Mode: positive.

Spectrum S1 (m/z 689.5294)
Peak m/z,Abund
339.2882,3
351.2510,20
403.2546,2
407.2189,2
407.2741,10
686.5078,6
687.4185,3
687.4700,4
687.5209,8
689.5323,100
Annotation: Tentative composition C40H74NaO7+. RT = 9.3 min.
Peak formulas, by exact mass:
- 407.2741 C22H40NaO5+
- 689.5323 precursor

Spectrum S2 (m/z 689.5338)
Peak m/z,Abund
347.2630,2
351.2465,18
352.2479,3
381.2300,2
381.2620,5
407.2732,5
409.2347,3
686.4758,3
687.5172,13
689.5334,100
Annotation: Composition C40H74NaO7+; not identified further. This scan alone may not settle the call. RT = 9.3 min

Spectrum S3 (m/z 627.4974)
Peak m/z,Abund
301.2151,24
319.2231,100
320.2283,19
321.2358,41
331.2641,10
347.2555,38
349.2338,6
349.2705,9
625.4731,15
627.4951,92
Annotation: Tentative composition C40H67O5+. This ion alone may not settle the call. Confidence 0.72. RT = 9.3 min.
Peak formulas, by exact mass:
- 301.2151 C20H29O2+
- 319.2231 C20H31O3+
- 331.2641 C22H35O2+
- 347.2555 C22H35O3+
- 349.2338 C21H33O4+
- 349.2705 C22H37O3+
- 627.4951 precursor

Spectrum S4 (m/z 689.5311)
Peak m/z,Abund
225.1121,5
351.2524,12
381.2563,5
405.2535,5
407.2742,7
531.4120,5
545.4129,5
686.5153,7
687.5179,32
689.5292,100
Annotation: Composition C40H74NaO7+; not identified further. This scan alone may not settle the call. RT = 9.3 min

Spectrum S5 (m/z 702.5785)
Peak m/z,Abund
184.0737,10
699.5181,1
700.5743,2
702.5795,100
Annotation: Tentative composition C40H81NO6P+. Confidence 0.71. RT = 9.4 min

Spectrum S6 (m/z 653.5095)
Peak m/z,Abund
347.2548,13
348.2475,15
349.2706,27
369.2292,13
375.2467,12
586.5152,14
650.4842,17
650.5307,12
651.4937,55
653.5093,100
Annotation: Ranked ion formulas (unconfirmed): C37H69N2O7+ 0.09. RT = 9.4 min

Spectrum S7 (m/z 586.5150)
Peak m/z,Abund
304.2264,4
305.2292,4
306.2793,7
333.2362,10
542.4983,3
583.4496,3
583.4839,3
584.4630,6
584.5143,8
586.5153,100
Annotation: Composition C36H69NNaO3+; not identified further. This ion alone may not settle the call. RT = 9.5 min

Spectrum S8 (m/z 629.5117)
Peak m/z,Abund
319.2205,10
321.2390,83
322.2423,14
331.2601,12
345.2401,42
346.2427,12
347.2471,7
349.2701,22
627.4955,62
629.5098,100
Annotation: Tentative composition C38H70NaO5+. This scan alone may not settle the call. Confidence 0.69. RT = 9.5 min

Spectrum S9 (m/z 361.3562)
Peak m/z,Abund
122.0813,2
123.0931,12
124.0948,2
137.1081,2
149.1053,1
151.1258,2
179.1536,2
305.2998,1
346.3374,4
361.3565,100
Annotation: Tentative composition C24H45N2+. This scan alone may not settle the call. RT = 9.5 min

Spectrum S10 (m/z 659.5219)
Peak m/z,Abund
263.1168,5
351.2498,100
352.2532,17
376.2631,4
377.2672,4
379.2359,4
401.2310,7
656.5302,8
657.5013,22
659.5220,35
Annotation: Likely formula C39H72O6 ([M+Na]+, ion C39H72NaO6+). This scan alone may not settle the call. Confidence 0.84. RT = 9.5 min

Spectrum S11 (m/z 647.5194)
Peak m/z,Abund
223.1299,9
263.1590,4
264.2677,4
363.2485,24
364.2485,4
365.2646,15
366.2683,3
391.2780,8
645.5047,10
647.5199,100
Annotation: Ranked ion formulas (unconfirmed): C35H71N2O8+ 0.17. RT = 9.5 min

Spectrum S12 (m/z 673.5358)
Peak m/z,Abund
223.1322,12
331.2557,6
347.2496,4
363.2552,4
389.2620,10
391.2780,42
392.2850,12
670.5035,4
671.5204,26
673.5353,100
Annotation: Tentative composition C40H74NaO6+. This scan alone may not settle the call. Confidence 0.69. RT = 9.6 min.
Peak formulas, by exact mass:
- 363.2552 C22H35O4+
- 389.2620 C22H38NaO4+
- 391.2780 C22H40NaO4+
- 673.5353 precursor

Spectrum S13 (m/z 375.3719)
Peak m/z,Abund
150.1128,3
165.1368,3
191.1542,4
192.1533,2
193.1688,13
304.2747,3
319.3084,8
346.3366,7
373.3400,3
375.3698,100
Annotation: Losses from the precursor: C4H8 to 319.3084. Ranked ion formulas (unconfirmed): C25H47N2+ 0.37. RT = 9.6 min

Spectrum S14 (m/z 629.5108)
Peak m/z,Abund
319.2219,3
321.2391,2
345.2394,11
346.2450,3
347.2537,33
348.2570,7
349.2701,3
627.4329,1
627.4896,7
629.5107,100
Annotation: Tentative composition C38H70NaO5+. Confidence 0.70. RT = 9.7 min.
Peak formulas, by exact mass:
- 319.2219 C18H32NaO3+
- 347.2537 C20H36NaO3+
- 629.5107 precursor

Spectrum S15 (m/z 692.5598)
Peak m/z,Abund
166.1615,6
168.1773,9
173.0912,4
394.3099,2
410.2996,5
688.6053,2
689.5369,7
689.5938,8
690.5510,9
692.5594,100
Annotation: No annotation. RT = 9.8 min

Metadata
Source given for the study: animalia
Mass spectrometer: maXis
Preparation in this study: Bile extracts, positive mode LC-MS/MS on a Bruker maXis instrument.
Material: bile
Method: positive mode LC-MS/MS, maXis
Dataset: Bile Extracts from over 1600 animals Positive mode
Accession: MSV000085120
